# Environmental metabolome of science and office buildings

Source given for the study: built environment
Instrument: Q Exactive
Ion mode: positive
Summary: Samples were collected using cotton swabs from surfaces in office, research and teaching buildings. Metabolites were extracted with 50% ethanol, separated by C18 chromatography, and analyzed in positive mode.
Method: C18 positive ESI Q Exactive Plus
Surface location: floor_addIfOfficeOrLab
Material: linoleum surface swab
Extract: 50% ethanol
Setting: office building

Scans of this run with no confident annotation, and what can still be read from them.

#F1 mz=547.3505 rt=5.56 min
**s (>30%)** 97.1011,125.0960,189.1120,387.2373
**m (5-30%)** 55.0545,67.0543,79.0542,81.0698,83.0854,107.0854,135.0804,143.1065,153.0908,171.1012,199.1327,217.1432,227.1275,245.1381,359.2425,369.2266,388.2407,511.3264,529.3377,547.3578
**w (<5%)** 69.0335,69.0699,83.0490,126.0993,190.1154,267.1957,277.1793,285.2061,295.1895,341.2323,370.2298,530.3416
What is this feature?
Formula candidates: C27H52N2O7P+ (score 0.52, explains 97%); C29H47N4O6+ (score 0.12, explains 100%). If right, neutral C27H51N2O7P, [M+H]+. Assuming C27H52N2O7P+: fragments: 529.3377 C27H50N2O6P+, 267.1957 C16H27O3+, 227.1275 C12H19O4+, 217.1432 C11H21O4+, 199.1327 C11H19O3+, 189.1120 C9H17O4+, 171.1012 C9H15O3+, 153.0908 C9H13O2+, 143.1065 C8H15O2+, 135.0804 C9H11O+, 107.0854 C8H11+, 97.1011 C7H13+, 83.0854 C6H11+, 81.0698 C6H9+, 79.0542 C6H7+, 69.0335 C4H5O+, 67.0543 C5H7+, 55.0545 C4H7+.

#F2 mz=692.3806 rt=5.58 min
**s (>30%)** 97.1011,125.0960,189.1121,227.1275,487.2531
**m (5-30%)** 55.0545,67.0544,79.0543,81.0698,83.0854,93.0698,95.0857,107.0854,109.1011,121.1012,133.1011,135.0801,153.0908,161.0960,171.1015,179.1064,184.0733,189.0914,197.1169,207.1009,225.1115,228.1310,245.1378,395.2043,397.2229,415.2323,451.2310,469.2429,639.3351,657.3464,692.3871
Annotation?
Low-mass fragments fit 171.1015 C9H15O3+, 135.0801 C9H11O+, 133.1011 C10H13+, 121.1012 C9H13+, 109.1011 C8H13+, 107.0854 C8H11+, 97.1011 C7H13+, 95.0857 C7H11+, 93.0698 C7H9+, 83.0854 C6H11+, 81.0698 C6H9+, 79.0543 C6H7+, 67.0544 C5H7+, 55.0545 C4H7+.

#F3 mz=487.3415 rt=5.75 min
**s (>30%)** 81.0699 [C6H9+],93.0698 [C7H9+],95.0855 [C7H11+],107.0854 [C8H11+],109.1012 [C8H13+],125.0960,287.1642 [C18H23O3+],451.3214 [C30H43O3+],469.3331
**m (5-30%)** 55.0546 [C4H7+],69.0701 [C5H9+],83.0855 [C6H11+],95.0489 [C6H7O+],111.0806 [C7H11O+],119.0851 [C9H11+],121.1010 [C9H13+],123.0805 [C8H11O+],123.1166 [C9H15+],127.1118 [C8H15O+],133.1012 [C10H13+],135.0806 [C9H11O+],135.1167 [C10H15+],137.1326 [C10H17+],147.1165 [C11H15+],149.0961 [C10H13O+],161.0959 [C11H13O+],163.1117 [C11H15O+],173.0952 [C12H13O+],215.1441,261.1848 [C17H25O2+],297.1844 [C20H25O2+],315.1933,351.2322,425.3045 [C28H41O3+],433.3111 [C30H41O2+],470.3362
Identity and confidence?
Ion C30H47O5+, likely [M+H]+ of C30H46O5; structure open. Estimated probability 0.80.

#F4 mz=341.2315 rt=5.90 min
**s (>30%)** 149.0960 [C10H13O+]
**m (5-30%)** 59.0494 [C3H7O+],121.0647 [C8H9O+],150.0992,207.1378 [C13H19O2+]
**w (<5%)** 55.0545,57.0337,57.0701,67.0544,69.0700,71.0856,79.0543,81.0698,83.0855,91.0541,93.0698,95.0855,97.1010,99.0802,105.0697,107.0491,107.0856,109.0648,109.1014,119.0853,121.1010,122.0681,125.0961,133.0646,135.1166,147.0804,147.1167,153.0908,165.0907,189.1273,305.2472
What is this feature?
Ion formula probably C19H33O5+. Estimated probability 0.69.

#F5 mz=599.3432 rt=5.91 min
**s (>30%)** 83.0855 [C6H11+],97.1011 [C7H13+],125.0960,189.1119 [C9H17O4+],227.1275 [C12H19O4+],599.3459 [C31H51O11+ precursor]
**m (5-30%)** 55.0545 [C4H7+],67.0543 [C5H7+],79.0542 [C6H7+],81.0697 [C6H9+],93.0698 [C7H9+],95.0854 [C7H11+],99.0441 [C5H7O2+],107.0854 [C8H11+],109.1011 [C8H13+],111.0804 [C7H11O+],119.0855 [C9H11+],121.1011 [C9H13+],123.0803 [C8H11O+],133.1010 [C10H13+],135.1167 [C10H15+],137.0960 [C9H13O+],143.1069 [C8H15O2+],149.0958 [C10H13O+],151.1118 [C10H15O+],153.0908 [C9H13O2+],163.1117 [C11H15O+],167.1069 [C10H15O2+],173.1171 [C9H17O3+],175.0963 [C8H15O4+],213.1115 [C11H17O4+],355.2108 [C19H31O6+],373.2218 [C19H33O7+],411.2380 [C22H35O7+],439.2305,581.3314 [C31H49O10+]
Which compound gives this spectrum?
Ion formula probably C31H51O11+. Another ion of the same compound would help confirm this. Estimated probability 0.73.

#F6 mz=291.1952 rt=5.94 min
**s (>30%)** 291.1943 [C18H27O3+ precursor]
**m (5-30%)** 57.0701 [C4H9+],67.0544 [C5H7+],71.0492 [C4H7O+],71.0855 [C5H11+],81.0698 [C6H9+],85.0648 [C5H9O+],93.0698 [C7H9+],95.0492 [C6H7O+],95.0854 [C7H11+],99.0803 [C6H11O+],107.0490 [C7H7O+],107.0855 [C8H11+],109.0644 [C7H9O+],109.1012 [C8H13+],111.0803 [C7H11O+],119.0854 [C9H11+],123.0803 [C8H11O+],127.1116 [C8H15O+],133.1006 [C10H13+],135.0802 [C9H11O+],145.1008 [C11H13+],147.1166 [C11H15+],149.0957 [C10H13O+],151.1115 [C10H15O+],153.0905 [C9H13O2+],155.1065 [C9H15O2+],161.0957 [C11H13O+],163.1116 [C11H15O+],175.1113 [C12H15O+],187.1115 [C13H15O+],193.1221 [C12H17O2+],205.1220 [C13H17O2+],245.1900 [C17H25O+],255.1750 [C18H23O+],273.1846 [C18H25O2+]
Best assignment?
Ion formula C18H27O3+; adduct and structure open. A better scan would help confirm this. Estimated probability 0.97.

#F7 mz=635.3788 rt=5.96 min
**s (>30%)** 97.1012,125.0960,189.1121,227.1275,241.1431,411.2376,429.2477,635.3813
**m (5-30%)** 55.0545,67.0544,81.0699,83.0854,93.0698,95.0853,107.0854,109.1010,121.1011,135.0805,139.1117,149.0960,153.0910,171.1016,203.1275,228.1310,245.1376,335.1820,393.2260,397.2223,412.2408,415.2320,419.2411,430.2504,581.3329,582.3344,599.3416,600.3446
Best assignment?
Low-mass fragments fit 171.1016 C9H15O3+, 153.0910 C9H13O2+, 149.0960 C10H13O+, 139.1117 C9H15O+, 135.0805 C9H11O+, 121.1011 C9H13+, 109.1010 C8H13+, 107.0854 C8H11+, 97.1012 C7H13+, 95.0853 C7H11+, 93.0698 C7H9+, 83.0854 C6H11+, 81.0699 C6H9+, 67.0544 C5H7+, 55.0545 C4H7+.

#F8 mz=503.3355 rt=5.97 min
**s (>30%)** 59.0494 [C3H7O+],67.0543 [C5H7+],69.0699 [C5H9+],71.0490 [C4H7O+],81.0699 [C6H9+],83.0855 [C6H11+],85.0648 [C5H9O+],93.0698 [C7H9+],95.0491 [C6H7O+],95.0855 [C7H11+],97.1012 [C7H13+],99.0440 [C5H7O2+],105.0697 [C8H9+],107.0854 [C8H11+],109.1012 [C8H13+],111.0804 [C7H11O+],119.0855 [C9H11+],121.1011 [C9H13+],123.0802 [C8H11O+],125.0960,127.1118 [C8H15O+],133.1011 [C10H13+],135.0802 [C9H11O+],135.1165 [C10H15+],143.1068 [C8H15O2+],145.1012 [C11H13+],147.1165 [C11H15+],149.0596 [C9H9O2+],149.0962 [C10H13O+],163.1117 [C11H15O+],167.1064 [C10H15O2+],189.1116 [C9H17O4+],227.1272 [C12H19O4+],445.2988,485.3287
**m (5-30%)** 109.0648 [C7H9O+]
Annotation?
Ion formula probably C30H47O6+. A better scan would help confirm this. Estimated probability 0.60.

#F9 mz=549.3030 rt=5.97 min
**s (>30%)** 175.0728 [C9H12NaO2+],549.3029 [C28H46NaO9+ precursor]
**m (5-30%)** 55.0546 [C4H7+],67.0544 [C5H7+],69.9747,71.0491 [C4H7O+],81.0699 [C6H9+],83.0855 [C6H11+],93.0697 [C7H9+],95.0492 [C6H7O+],95.0856 [C7H11+],97.0647 [C6H9O+],97.1011 [C7H13+],99.0439 [C5H7O2+],105.0333 [C7H5O+],107.0855 [C8H11+],109.1011 [C8H13+],119.0855 [C9H11+],123.0416 [C5H8NaO2+],123.0806 [C8H11O+],125.0960,133.0625 [C7H10NaO+],147.0787 [C8H12NaO+],149.0593 [C9H9O2+],149.0963 [C10H13O+],153.0909 [C9H13O2+],163.0732 [C8H12NaO2+],165.0900 [C10H13O2+],189.1122 [C9H17O4+],190.0961,191.1054,193.1205 [C10H18NaO2+],227.1274 [C12H19O4+],233.1147 [C12H18NaO3+],333.1687 [C19H25O5+],433.2647
Which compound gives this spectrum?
Ion C28H46NaO9+, likely [M+Na]+ of C28H46O9; structure open. Another ion of the same compound would help confirm this. Estimated probability 0.73.

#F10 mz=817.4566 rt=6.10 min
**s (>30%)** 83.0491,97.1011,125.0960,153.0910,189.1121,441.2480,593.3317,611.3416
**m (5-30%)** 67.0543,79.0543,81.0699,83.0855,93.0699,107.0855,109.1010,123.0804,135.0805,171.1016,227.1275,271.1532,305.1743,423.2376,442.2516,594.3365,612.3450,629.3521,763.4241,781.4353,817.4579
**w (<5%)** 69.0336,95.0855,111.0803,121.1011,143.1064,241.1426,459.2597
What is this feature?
Precursor loses 2 H2O to 781.4353. Low-mass fragments fit 171.1016 C9H15O3+, 153.0910 C9H13O2+, 135.0805 C9H11O+, 123.0804 C8H11O+, 109.1010 C8H13+, 107.0855 C8H11+, 97.1011 C7H13+, 93.0699 C7H9+, 83.0855 C6H11+, 83.0491 C5H7O+, 81.0699 C6H9+, 79.0543 C6H7+, 67.0543 C5H7+.

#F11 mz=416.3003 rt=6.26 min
**s (>30%)** 149.0959 [C10H13O+]
**m (5-30%)** 59.0494 [C3H7O+],97.1011 [C7H13+],119.0854 [C9H11+],120.0887,121.0647 [C8H9O+],125.0960,150.0992,189.1117 [C9H17O4+],207.1378 [C13H19O2+]
**w (<5%)** 55.0545,57.0338,67.0543,69.0698,81.0700 [C6H9+],83.0855,91.0543,93.0696,95.0853 [C7H11+],98.1044,99.0440,99.0804,107.0855 [C8H11+],109.0650,109.1010,117.0910,121.1011,126.0994,133.0644,147.0804 [C10H11O+],187.1115,189.1273,190.1154,191.1425,227.1270,399.2737
Annotation?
Ion formula probably C22H42NO6+. Estimated probability 0.67.

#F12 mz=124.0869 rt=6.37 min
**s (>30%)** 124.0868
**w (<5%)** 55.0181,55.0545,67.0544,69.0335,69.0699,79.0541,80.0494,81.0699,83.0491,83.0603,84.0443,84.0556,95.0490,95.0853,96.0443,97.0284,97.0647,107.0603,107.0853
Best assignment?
Ion formula C6H10N3+; adduct and structure open.

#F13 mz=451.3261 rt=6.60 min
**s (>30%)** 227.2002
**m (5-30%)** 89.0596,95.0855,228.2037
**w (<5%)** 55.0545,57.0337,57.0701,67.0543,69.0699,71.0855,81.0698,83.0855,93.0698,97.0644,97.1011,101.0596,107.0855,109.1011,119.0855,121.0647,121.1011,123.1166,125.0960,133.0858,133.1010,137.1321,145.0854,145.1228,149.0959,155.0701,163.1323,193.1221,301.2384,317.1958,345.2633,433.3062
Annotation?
Formula candidates: C23H47O8+ (score 0.59, explains 86%). If right, neutral C23H46O8, [M+H]+. Assuming C23H47O8+: peaks explained: 227.2002 C14H27O2+, 133.0858 C6H13O3+, 95.0855 C7H11+, 89.0596 C4H9O2+, 81.0698 C6H9+, 57.0701 C4H9+.

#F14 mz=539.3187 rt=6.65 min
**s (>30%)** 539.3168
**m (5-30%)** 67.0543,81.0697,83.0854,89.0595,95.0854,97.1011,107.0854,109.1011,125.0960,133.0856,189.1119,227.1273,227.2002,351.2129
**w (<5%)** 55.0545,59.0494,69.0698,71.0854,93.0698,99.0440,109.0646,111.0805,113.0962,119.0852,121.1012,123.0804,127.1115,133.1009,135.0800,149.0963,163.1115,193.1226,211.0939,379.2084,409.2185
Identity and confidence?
Low-mass fragments fit 163.1115 C11H15O+, 149.0963 C10H13O+, 135.0800 C9H11O+, 133.1009 C10H13+, 133.0856 C6H13O3+, 127.1115 C8H15O+, 123.0804 C8H11O+, 121.1012 C9H13+, 119.0852 C9H11+, 113.0962 C7H13O+, 111.0805 C7H11O+, 109.1011 C8H13+, 109.0646 C7H9O+, 107.0854 C8H11+, 99.0440 C5H7O2+, 97.1011 C7H13+, 95.0854 C7H11+, 93.0698 C7H9+, 89.0595 C4H9O2+, 83.0854 C6H11+, 81.0697 C6H9+, 71.0854 C5H11+, 69.0698 C5H9+, 67.0543 C5H7+, 59.0494 C3H7O+, 55.0545 C4H7+. Often a marker: 133.0856 (polyethylene glycol unit), 89.0595 (polyethylene glycol unit); isomers are possible. Formula candidates: C27H48NaO9+ (score 0.33, explains 100%).

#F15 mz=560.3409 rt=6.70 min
**s (>30%)** 57.0701 [C4H9+],81.0698 [C6H9+],83.0854 [C6H11+],95.0854 [C7H11+],97.1011 [C7H13+],123.0803 [C8H11O+],125.0960,175.0966 [C8H15O4+],189.1120 [C9H17O4+],213.1114 [C11H17O4+],227.1273 [C12H19O4+],245.1378 [C12H21O5+],355.2110 [C19H31O6+],369.2270 [C20H33O6+],399.2000 [C20H31O8+],525.3052 [C28H45O9+],543.3153 [C28H47O10+]
**m (5-30%)** 55.0545 [C4H7+],67.0542 [C5H7+],69.0699 [C5H9+],71.0857 [C5H11+],89.0595 [C4H9O2+],93.0697 [C7H9+],107.0854 [C8H11+],109.1012 [C8H13+],111.0804 [C7H11O+],121.0648 [C8H9O+],121.1012 [C9H13+],127.1114 [C8H15O+],129.0910 [C7H13O2+],139.0756 [C8H11O2+],141.0907 [C8H13O2+],143.1063 [C8H15O2+],153.0905 [C9H13O2+],345.2032,526.3074
Identity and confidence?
Ion formula probably C28H50NO10+.

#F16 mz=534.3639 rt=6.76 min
**s (>30%)** 57.0702 [C4H9+],71.0855 [C5H11+],81.0699 [C6H9+],83.0855 [C6H11+],89.0596 [C4H9O2+],97.1010 [C7H13+],105.0335 [C7H5O+],107.0854 [C8H11+],111.0803 [C7H11O+],125.0960,127.1116 [C8H15O+],129.0907 [C7H13O2+],163.0753 [C10H11O2+],175.0965 [C8H15O4+],189.1120 [C9H17O4+],201.1483 [C11H21O3+],213.1115 [C11H17O4+],227.1272 [C12H19O4+],245.1380 [C12H21O5+],343.2470 [C19H35O5+],355.2113,357.2269 [C19H33O6+],371.2431 [C20H35O6+],373.2220 [C19H33O7+],499.3259 [C27H47O8+]
**m (5-30%)** 55.0546 [C4H7+],67.0542 [C5H7+],69.0699 [C5H9+],93.0699 [C7H9+],95.0856 [C7H11+],109.1008 [C8H13+],133.0857 [C6H13O3+],157.0860 [C8H13O3+],231.1221 [C11H19O5+],362.1269,534.3652 [C27H52NO9+ precursor]
What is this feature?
Ion formula probably C27H52NO9+.
